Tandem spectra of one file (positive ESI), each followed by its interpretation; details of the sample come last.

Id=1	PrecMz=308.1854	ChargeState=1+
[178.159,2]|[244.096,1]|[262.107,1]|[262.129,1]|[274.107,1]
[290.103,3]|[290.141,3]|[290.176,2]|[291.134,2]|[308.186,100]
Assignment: Composition C17H26NO4+; not identified further. This scan alone may not settle the call. Observed at 3.4 min.

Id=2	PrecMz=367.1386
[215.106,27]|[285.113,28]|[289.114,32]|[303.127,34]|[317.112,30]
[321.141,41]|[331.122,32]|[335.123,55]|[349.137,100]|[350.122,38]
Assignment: No confident match or formula. Observed at 3.4 min.

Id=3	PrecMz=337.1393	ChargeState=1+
[259.106,8]|[273.115,9]|[277.118,16] <C14H17N2O4+ (C2H4O2 lost)>|[291.132,13]|[292.117,9]
[305.113,22] <C15H17N2O5+ (CH4O lost)>|[319.127,32]|[319.165,17]|[320.113,13] <C16H18NO6+ (NH3 lost)>|[337.139,100] <C16H21N2O6+ (precursor)>
Assignment: Composition C16H21N2O6+; not identified further. Observed at 3.4 min.

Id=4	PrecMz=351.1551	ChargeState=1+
[277.118,7] <C14H17N2O4+ (C3H6O2 lost)>|[287.130,7]|[291.134,8] <C15H19N2O4+ (C2H4O2 lost)>|[301.117,7] <C16H17N2O4+ (CH6O2 lost)>|[305.147,8]
[319.129,16] <C16H19N2O5+ (CH4O lost)>|[333.103,9]|[333.143,25]|[334.128,8] <C17H20NO6+ (NH3 lost)>|[351.155,100] <C17H23N2O6+ (precursor)>
Assignment: Ion formula probably C17H23N2O6+. Observed at 3.4 min.

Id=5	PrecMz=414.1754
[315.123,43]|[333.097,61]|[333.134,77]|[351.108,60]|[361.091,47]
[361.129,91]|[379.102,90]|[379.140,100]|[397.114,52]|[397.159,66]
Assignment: Composition C19H28NO9+; not identified further. Observed at 3.4 min.

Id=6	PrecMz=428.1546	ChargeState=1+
[333.098,35] <C17H17O7+ (C2H9NO3 lost)>|[347.113,51] <C18H19O7+ (CH7NO3 lost)>|[351.108,31] <C17H19O8+ (C2H7NO2 lost)>|[365.123,63] <C18H21O8+ (CH5NO2 lost)>|[375.103,52]
[375.150,43]|[393.114,100]|[393.157,36]|[410.144,36] <C19H24NO9+ (H2O lost)>|[411.124,59]
Assignment: Composition C19H26NO10+; not identified further. Observed at 3.5 min.

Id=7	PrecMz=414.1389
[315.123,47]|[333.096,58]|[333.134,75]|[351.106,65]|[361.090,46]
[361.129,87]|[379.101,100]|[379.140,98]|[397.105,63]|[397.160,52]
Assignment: Composition C18H24NO10+; not identified further. Observed at 3.5 min.

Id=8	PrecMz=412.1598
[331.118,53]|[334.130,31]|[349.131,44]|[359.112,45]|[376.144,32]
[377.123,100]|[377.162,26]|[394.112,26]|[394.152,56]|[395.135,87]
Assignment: Composition C19H26NO9+; not identified further. Observed at 3.5 min.

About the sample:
Source given for the study: environmental samples
Instrument: Q Exactive
Sample: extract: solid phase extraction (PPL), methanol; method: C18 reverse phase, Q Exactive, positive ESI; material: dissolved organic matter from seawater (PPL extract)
Project: Lab ETNP 2017 and 2018
